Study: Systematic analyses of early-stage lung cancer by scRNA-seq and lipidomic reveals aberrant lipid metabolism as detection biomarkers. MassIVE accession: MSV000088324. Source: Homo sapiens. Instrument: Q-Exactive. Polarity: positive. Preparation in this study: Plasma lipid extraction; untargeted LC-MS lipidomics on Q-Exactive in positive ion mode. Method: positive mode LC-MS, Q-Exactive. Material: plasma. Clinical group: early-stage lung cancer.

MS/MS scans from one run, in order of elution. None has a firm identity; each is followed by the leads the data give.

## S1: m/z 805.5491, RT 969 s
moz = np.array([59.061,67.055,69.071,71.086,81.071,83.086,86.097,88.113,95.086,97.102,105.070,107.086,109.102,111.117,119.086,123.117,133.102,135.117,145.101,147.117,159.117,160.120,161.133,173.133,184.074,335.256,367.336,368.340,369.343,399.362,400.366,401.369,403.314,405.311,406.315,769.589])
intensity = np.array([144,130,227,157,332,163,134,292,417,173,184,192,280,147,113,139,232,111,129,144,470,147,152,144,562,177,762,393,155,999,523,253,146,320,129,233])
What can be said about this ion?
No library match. Formula: undetermined. Fragments with one fitting formula: 123.117 C9H15+, 119.086 C9H11+, 111.117 C8H15+, 109.102 C8H13+, 107.086 C8H11+, 105.070 C8H9+, 97.102 C7H13+, 95.086 C7H11+, 88.113 C5H14N+, 86.097 C5H12N+, 83.086 C6H11+, 81.071 C6H9+, 71.086 C5H11+, 69.071 C5H9+, 67.055 C5H7+, 59.061 C2H7N2+.

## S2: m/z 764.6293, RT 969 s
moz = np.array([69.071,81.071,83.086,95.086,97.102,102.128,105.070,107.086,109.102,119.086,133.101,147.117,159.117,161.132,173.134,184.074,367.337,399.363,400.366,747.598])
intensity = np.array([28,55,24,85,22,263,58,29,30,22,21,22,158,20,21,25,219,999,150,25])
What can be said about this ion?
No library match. Formula: undetermined. Fragments with one fitting formula: 105.070 C8H9+, 102.128 C6H16N+, 95.086 C7H11+, 81.071 C6H9+.

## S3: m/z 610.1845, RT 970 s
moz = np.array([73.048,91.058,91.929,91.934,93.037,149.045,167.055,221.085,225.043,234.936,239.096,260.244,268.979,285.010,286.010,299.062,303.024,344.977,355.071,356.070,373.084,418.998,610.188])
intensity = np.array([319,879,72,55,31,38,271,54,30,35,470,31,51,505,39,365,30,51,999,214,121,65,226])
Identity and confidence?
Likely siloxane background ion. Confidence 0.95.

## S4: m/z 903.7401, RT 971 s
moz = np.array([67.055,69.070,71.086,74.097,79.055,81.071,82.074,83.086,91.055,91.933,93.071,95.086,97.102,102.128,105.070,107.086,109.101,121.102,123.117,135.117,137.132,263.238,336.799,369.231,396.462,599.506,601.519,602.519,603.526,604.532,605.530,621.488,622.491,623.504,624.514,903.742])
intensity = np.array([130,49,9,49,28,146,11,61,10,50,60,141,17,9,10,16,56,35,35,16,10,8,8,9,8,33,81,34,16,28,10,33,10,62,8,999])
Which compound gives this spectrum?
Ion formula probably C57H100NaO6+. Confidence 0.70.
Peak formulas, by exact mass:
  m/z 903.742 C57H100NaO6+ precursor
  m/z 369.231 C20H33O6+
  m/z 263.238 C18H31O+
  m/z 135.117 C10H15+
  m/z 123.117 C9H15+
  m/z 121.102 C9H13+
  m/z 109.101 C8H13+
  m/z 107.086 C8H11+
  m/z 105.070 C8H9+
  m/z 97.102 C7H13+
  m/z 95.086 C7H11+
  m/z 93.071 C7H9+
  m/z 91.055 C7H7+
  m/z 83.086 C6H11+
  m/z 81.071 C6H9+
  m/z 79.055 C6H7+
  m/z 71.086 C5H11+
  m/z 69.070 C5H9+
  m/z 67.055 C5H7+

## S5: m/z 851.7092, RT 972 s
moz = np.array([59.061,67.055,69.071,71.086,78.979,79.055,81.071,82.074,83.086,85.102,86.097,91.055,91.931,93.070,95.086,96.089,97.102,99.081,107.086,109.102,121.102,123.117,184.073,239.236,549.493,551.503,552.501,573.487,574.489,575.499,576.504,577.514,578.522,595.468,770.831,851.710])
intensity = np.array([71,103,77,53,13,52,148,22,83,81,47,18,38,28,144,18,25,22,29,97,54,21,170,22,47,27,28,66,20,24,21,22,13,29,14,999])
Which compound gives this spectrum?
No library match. Formula: undetermined. Fragments with one fitting formula: 121.102 C9H13+, 109.102 C8H13+, 107.086 C8H11+, 97.102 C7H13+, 95.086 C7H11+, 93.070 C7H9+, 91.055 C7H7+, 86.097 C5H12N+, 85.102 C6H13+, 83.086 C6H11+, 81.071 C6H9+, 79.055 C6H7+, 71.086 C5H11+, 69.071 C5H9+, 67.055 C5H7+, 59.061 C2H7N2+.

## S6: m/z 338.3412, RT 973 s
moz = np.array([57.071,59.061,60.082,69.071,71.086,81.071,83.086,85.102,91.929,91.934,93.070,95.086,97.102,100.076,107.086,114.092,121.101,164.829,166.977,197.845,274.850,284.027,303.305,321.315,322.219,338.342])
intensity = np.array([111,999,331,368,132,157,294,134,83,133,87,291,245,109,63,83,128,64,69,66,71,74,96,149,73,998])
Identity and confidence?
Likely formula C22H43NO ([M+H]+, ion C22H44NO+). Confidence 0.79.
Peak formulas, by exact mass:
  m/z 338.342 C22H44NO+ precursor
  m/z 321.315 C22H41O+ (NH3 lost)
  m/z 303.305 C22H39+ (H2O + NH3 lost)
  m/z 121.101 C9H13+
  m/z 114.092 C6H12NO+
  m/z 107.086 C8H11+
  m/z 100.076 C5H10NO+
  m/z 97.102 C7H13+
  m/z 95.086 C7H11+
  m/z 93.070 C7H9+
  m/z 85.102 C6H13+
  m/z 83.086 C6H11+
  m/z 81.071 C6H9+
  m/z 71.086 C5H11+
  m/z 69.071 C5H9+
  m/z 60.082 C3H10N+
  m/z 57.071 C4H9+

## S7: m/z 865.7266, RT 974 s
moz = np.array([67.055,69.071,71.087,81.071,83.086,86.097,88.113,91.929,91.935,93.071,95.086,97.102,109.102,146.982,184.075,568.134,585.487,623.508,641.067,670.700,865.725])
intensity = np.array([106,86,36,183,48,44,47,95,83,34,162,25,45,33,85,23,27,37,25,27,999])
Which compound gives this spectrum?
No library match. Formula: undetermined. Fragments with one fitting formula: 109.102 C8H13+, 97.102 C7H13+, 95.086 C7H11+, 93.071 C7H9+, 88.113 C5H14N+, 86.097 C5H12N+, 83.086 C6H11+, 81.071 C6H9+, 71.087 C5H11+, 69.071 C5H9+, 67.055 C5H7+.

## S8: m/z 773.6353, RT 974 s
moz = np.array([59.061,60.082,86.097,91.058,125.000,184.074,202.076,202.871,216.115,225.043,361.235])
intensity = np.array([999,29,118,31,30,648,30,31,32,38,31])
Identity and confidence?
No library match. Formula: undetermined. Fragments with one fitting formula: 86.097 C5H12N+, 59.061 C2H7N2+.

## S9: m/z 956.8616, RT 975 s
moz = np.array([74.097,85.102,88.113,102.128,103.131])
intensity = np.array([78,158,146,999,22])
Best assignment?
Ion formula probably C61H114NO6+. Confidence 0.88.
Peak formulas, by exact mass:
  m/z 85.102 C6H13+

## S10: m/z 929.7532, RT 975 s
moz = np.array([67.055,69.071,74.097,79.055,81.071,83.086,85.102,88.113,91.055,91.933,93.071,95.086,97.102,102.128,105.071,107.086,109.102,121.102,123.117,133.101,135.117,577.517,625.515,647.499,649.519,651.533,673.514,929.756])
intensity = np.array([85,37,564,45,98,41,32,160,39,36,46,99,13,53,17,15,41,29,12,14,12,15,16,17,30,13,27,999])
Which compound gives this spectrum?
Ion formula probably C59H102NaO6+.

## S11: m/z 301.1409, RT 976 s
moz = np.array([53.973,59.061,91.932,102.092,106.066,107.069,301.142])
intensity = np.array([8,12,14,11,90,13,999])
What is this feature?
Ion formula probably C16H22NaO4+. A better scan would help confirm this.

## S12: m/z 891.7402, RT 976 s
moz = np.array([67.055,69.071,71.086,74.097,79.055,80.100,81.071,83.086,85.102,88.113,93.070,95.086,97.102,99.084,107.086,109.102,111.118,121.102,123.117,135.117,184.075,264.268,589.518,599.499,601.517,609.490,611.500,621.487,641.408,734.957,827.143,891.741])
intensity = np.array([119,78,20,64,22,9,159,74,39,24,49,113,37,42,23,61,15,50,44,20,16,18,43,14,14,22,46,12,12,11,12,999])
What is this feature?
Ion formula probably C56H100NaO6+.
Peak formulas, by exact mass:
  m/z 891.741 C56H100NaO6+ precursor
  m/z 621.487 C39H66NaO4+
  m/z 611.500 C38H68NaO4+
  m/z 599.499 C37H68NaO4+
  m/z 135.117 C10H15+
  m/z 123.117 C9H15+
  m/z 121.102 C9H13+
  m/z 111.118 C8H15+
  m/z 109.102 C8H13+
  m/z 107.086 C8H11+
  m/z 97.102 C7H13+
  m/z 95.086 C7H11+
  m/z 93.070 C7H9+
  m/z 85.102 C6H13+
  m/z 83.086 C6H11+
  m/z 81.071 C6H9+
  m/z 79.055 C6H7+
  m/z 71.086 C5H11+
  m/z 69.071 C5H9+
  m/z 67.055 C5H7+

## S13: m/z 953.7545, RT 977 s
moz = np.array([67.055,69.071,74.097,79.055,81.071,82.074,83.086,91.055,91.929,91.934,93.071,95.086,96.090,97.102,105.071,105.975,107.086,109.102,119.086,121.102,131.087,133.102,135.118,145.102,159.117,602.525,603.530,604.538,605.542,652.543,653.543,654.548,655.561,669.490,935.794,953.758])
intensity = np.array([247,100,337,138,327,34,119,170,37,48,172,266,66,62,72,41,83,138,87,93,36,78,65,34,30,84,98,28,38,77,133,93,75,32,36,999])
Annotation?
Ion formula probably C61H102NaO6+. A better scan would help confirm this. Confidence 0.77.
Peak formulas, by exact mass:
  m/z 953.758 C61H102NaO6+ precursor
  m/z 669.490 C43H66NaO4+
  m/z 603.530 C37H72NaO4+
  m/z 159.117 C12H15+
  m/z 145.102 C11H13+
  m/z 135.118 C10H15+
  m/z 133.102 C10H13+
  m/z 131.087 C10H11+
  m/z 121.102 C9H13+
  m/z 119.086 C9H11+
  m/z 109.102 C8H13+
  m/z 107.086 C8H11+
  m/z 105.071 C8H9+
  m/z 97.102 C7H13+
  m/z 95.086 C7H11+
  m/z 93.071 C7H9+
  m/z 91.055 C7H7+
  m/z 83.086 C6H11+
  m/z 81.071 C6H9+
  m/z 79.055 C6H7+
  m/z 69.071 C5H9+
  m/z 67.055 C5H7+

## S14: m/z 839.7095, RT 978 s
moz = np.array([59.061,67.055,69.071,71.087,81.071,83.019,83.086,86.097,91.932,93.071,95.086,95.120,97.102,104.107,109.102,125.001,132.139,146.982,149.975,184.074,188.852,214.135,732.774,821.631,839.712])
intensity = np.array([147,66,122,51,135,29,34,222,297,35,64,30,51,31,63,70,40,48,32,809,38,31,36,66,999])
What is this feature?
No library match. Formula: undetermined. Fragments with one fitting formula: 109.102 C8H13+, 97.102 C7H13+, 95.086 C7H11+, 86.097 C5H12N+, 81.071 C6H9+, 71.087 C5H11+, 69.071 C5H9+, 67.055 C5H7+, 59.061 C2H7N2+.

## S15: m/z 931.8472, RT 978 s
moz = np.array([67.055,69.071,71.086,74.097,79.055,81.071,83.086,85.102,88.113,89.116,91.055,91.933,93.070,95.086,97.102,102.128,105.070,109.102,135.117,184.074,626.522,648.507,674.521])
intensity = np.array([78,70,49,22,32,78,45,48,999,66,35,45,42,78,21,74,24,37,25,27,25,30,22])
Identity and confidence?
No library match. Formula: undetermined. Fragments with one fitting formula: 102.128 C6H16N+, 95.086 C7H11+, 88.113 C5H14N+, 81.071 C6H9+, 69.071 C5H9+, 67.055 C5H7+.

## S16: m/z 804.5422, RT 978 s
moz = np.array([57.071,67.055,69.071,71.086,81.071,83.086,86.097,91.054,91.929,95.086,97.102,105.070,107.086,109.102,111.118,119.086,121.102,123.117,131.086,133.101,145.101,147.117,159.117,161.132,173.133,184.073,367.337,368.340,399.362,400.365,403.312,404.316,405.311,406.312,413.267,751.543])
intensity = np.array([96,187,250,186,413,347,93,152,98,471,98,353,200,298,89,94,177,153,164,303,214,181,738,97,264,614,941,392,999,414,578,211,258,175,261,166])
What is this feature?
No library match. Formula: undetermined. Fragments with one fitting formula: 131.086 C10H11+, 123.117 C9H15+, 121.102 C9H13+, 119.086 C9H11+, 111.118 C8H15+, 109.102 C8H13+, 107.086 C8H11+, 105.070 C8H9+, 97.102 C7H13+, 95.086 C7H11+, 91.054 C7H7+, 86.097 C5H12N+, 83.086 C6H11+, 81.071 C6H9+, 71.086 C5H11+, 69.071 C5H9+, 67.055 C5H7+, 57.071 C4H9+.
